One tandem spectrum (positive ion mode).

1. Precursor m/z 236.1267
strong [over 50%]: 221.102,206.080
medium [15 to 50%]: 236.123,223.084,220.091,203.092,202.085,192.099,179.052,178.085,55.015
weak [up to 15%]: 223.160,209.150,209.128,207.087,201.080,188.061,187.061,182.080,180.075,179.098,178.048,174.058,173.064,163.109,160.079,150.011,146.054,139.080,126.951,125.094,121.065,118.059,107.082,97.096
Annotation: Fragment formulas: 206.080 C11H12NO3+, 202.085 C12H12NO2+, 178.085 C10H12NO2+. Ion formula probably C13H18NO3+. Observed at 1.6 min.

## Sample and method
Source: Antarctic bacteria
Mass spectrometer: Agilent QTOF
Preparation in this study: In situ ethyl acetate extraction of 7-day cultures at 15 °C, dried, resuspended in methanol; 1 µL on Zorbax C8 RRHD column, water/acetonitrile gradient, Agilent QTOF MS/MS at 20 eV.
This injection: treatment: sodium nitroprusside (SNP); medium: ISP4
Title: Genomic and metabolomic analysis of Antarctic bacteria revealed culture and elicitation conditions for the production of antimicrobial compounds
Tags: Metabolome, Antarctic, Bacteria
